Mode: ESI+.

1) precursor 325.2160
67.0547	64	C5H7+
73.9406	65
81.0700	127	C6H9+
91.0544	93	C7H7+
116.9719	100
119.0857	142	C9H11+
129.0694	79	C10H9+ loss of C12H20O2
131.0853	112	C10H11+ loss of C12H18O2
155.0866	80	C12H11+ loss of C10H18O2
169.1007	115	C13H13+ loss of C9H16O2
171.1175	83	C13H15+ loss of C9H14O2
183.1171	133	C14H15+ loss of C8H14O2
197.1312	109
238.8795	129
243.8871	77
261.8950	457
265.1954	94	C20H25+ loss of C2H4O2
289.1947	85	C22H25+ loss of 2 H2O
307.2043	109
325.2159	999	precursor
Annotation: Composition C22H29O2+; not identified further. (p = 0.95). Retention time: 5.9 min.

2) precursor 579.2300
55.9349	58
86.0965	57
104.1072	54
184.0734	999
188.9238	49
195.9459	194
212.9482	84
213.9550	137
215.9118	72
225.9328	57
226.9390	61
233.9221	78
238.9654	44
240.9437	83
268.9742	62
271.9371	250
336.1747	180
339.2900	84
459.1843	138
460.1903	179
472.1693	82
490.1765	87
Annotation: By mass alone: 104.1072 C5H14NO+, 86.0965 C5H12N+. No confident formula. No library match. Retention time: 6.3 min.

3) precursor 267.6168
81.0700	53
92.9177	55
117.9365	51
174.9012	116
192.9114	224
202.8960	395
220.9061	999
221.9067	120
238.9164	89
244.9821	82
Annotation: Likely inorganic or metal-containing ion. (p = 0.65). Retention time: 6.3 min.

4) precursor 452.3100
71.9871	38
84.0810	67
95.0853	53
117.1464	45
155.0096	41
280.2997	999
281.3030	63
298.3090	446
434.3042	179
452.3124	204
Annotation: By mass alone: 95.0853 C7H11+, 84.0810 C5H10N+. No confident formula. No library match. Retention time: 6.7 min.

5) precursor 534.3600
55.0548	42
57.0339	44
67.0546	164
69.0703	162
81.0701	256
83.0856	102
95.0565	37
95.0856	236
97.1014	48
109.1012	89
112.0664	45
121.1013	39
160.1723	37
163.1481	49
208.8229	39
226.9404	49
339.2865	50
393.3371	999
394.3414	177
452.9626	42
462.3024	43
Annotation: By mass alone: 109.1012 C8H13+, 95.0856 C7H11+, 83.0856 C6H11+, 81.0701 C6H9+, 69.0703 C5H9+, 67.0546 C5H7+. No confident formula. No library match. Retention time: 7.0 min.

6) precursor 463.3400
54.9912	30
57.0704	231	C4H9+
67.0546	34
69.0703	42	C5H9+
71.0858	206	C5H11+
81.0337	999	C5H5O+
81.0701	77	C6H9+
83.0857	61	C6H11+
85.1013	63	C6H13+
95.0856	77	C7H11+
97.1015	39
123.1168	47	C9H15+
141.0544	38
315.6600	39
327.6844	35
358.3159	37
379.8933	38
463.3426	214	precursor
Annotation: Tentative composition C28H47O5+. Possibly formed in the source. (p = 0.87). Retention time: 7.1 min.

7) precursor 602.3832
79.0542	81	C6H7+
129.0548	118	C6H9O3+
137.0598	545	C8H9O2+
153.1915	54
211.0963	999	C11H15O4+
226.9990	63
294.3150	97	C20H40N+
341.3051	81	C21H41O3+
392.2913	123	C20H43NO4P+
508.7796	73
515.0612	65
Annotation: Likely the lipid PE 26:3 (C31H56NO8P, [M+H]+). (p = 0.86). Retention time: 7.3 min.

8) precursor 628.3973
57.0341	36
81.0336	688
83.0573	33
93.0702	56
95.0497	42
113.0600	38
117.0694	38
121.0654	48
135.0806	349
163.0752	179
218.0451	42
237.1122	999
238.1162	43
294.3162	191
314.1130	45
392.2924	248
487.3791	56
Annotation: By mass alone: 135.0806 C9H11O+, 93.0702 C7H9+, 81.0336 C5H5O+. No confident formula. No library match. Retention time: 7.5 min.

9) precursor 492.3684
95.0858	588	C7H11+
191.1057	67
207.2117	73	C15H27+
303.2314	999	C20H31O2+ loss of C9H19NO3
304.2356	109
321.2448	74
358.0839	57
Annotation: Tentative composition C29H50NO5+. (p = 0.77). Retention time: 7.7 min.

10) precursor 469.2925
102.0913	52
168.8616	46
185.0558	47
218.0919	55	C11H15NaO3+•
311.2950	64	C20H39O2+ loss of C7H3NaO3
343.2242	297	C20H32NaO3+ loss of C7H10O2
368.3539	87
380.3912	83
469.2931	999	precursor
Annotation: Tentative composition C27H42NaO5+. A better scan would help confirm this. (p = 0.77). Retention time: 7.7 min.

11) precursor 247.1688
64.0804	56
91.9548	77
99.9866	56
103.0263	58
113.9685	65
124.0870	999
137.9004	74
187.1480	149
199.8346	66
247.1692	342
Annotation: Tentative composition C16H23O2+. A better scan would help confirm this. Retention time: 7.7 min.

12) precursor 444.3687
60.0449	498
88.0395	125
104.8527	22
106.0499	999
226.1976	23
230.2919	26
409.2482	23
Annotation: Tentative formulas, best first: C25H50NO5+ (score 0.86, explains 77%). Assuming C25H50NO5+: main product ions: 106.0499 C3H8NO3+, 88.0395 C3H6NO2+, 60.0449 C2H6NO+. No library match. Retention time: 7.8 min.

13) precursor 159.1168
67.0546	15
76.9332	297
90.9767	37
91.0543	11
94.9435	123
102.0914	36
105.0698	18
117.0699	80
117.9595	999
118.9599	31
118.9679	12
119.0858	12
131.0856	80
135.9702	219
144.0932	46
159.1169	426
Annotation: Composition C12H15+; not identified further. This ion alone may not settle the call. Much of the strong signal is not assigned to this ion. Retention time: 8.5 min.

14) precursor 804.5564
57.0330	52	C3H5O+
67.0549	69	C5H7+
77.1020	50
79.0545	68	C6H7+
80.8825	46
86.0966	656	C5H12N+
95.0859	77	C7H11+
107.0853	46	C8H11+
129.0009	47
146.9819	924	C2H5NaO4P+
184.0734	999
241.7725	55
344.1642	48	C23H22NO2+
394.0508	50
474.7915	59
621.4877	126
758.8750	64
Annotation: Tentative composition C44H80NNaO8P+. Likely class: Glycerophospholipids. (p = 0.88). Retention time: 8.7 min.

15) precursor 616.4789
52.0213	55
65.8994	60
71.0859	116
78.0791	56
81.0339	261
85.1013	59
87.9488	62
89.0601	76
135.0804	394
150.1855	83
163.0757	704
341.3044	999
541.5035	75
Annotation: Tentative formulas, best first: C34H66NO8+ (score 0.75, explains 72%). Assuming C34H66NO8+: peaks explained: 341.3044 C21H41O3+, 163.0757 C10H11O2+, 135.0804 C9H11O+, 85.1013 C6H13+, 81.0339 C5H5O+, 71.0859 C5H11+. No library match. Retention time: 8.8 min.

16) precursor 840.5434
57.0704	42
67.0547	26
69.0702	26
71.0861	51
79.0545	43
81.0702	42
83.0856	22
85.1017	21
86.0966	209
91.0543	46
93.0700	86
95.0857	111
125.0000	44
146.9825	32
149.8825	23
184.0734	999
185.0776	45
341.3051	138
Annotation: By mass alone: 95.0857 C7H11+, 93.0700 C7H9+, 86.0966 C5H12N+, 71.0861 C5H11+. No confident formula. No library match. Retention time: 8.8 min.

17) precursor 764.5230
57.0703	83	C4H9+
58.0656	47	C3H8N+
67.0547	85	C5H7+
71.0861	68	C5H11+
81.0703	60	C6H9+
86.0965	71	C5H12N+
91.0544	238	C7H7+
93.0700	72	C7H9+
95.0853	67	C7H11+
166.8260	54
184.0733	999	C5H15NO4P+
185.0766	71
194.1190	57
195.7698	57
201.8492	53
282.2784	602	C18H36NO+
385.2722	82
425.8853	57
Annotation: Tentative composition C43H75NO8P+. Likely class: Glycerophospholipids. (p = 0.87). Retention time: 8.9 min.

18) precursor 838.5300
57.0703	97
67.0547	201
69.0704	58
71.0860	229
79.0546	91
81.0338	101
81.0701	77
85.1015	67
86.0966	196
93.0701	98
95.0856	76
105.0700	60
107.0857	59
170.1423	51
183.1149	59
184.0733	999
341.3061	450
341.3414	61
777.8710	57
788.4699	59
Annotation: By mass alone: 107.0857 C8H11+, 105.0700 C8H9+, 95.0856 C7H11+, 93.0701 C7H9+, 86.0966 C5H12N+, 85.1015 C6H13+, 81.0701 C6H9+, 81.0338 C5H5O+, 79.0546 C6H7+, 71.0860 C5H11+, 69.0704 C5H9+, 67.0547 C5H7+, 57.0703 C4H9+. No confident formula. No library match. Retention time: 9.0 min.

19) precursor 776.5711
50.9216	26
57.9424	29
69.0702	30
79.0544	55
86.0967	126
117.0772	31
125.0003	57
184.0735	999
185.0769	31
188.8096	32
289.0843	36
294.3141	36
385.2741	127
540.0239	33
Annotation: By mass alone: 86.0967 C5H12N+, 79.0544 C6H7+. No confident formula. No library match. Retention time: 9.0 min.

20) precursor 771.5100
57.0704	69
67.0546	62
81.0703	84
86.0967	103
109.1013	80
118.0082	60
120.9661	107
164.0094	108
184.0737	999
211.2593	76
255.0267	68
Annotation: By mass alone: 109.1013 C8H13+, 86.0967 C5H12N+, 81.0703 C6H9+, 67.0546 C5H7+, 57.0704 C4H9+. No confident formula. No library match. Retention time: 9.0 min.

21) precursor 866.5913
86.0965	166	C5H12N+
125.0000	113	C2H6O4P+
184.0735	999	C5H15NO4P+
384.1797	27
435.0147	28
559.9969	33
Annotation: A weak lead: PC 40:6;O2, C48H84NO10P, [M+H]+. (p = 0.69). Retention time: 9.0 min.

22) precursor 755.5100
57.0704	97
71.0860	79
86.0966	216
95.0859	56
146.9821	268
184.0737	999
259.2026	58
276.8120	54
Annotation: By mass alone: 95.0859 C7H11+, 86.0966 C5H12N+, 71.0860 C5H11+, 57.0704 C4H9+. No confident formula. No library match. Retention time: 9.1 min.

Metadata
Organism or sample type: Mus musculus
Mass spectrometer: Q Exactive
Study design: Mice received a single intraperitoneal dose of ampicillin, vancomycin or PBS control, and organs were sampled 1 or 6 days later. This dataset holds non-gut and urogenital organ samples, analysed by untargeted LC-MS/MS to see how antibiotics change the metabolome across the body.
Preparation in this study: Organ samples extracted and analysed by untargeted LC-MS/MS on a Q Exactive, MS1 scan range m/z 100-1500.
This injection: sex: female; material: brain
Project: ABX 3D Mouse Plates 22-28
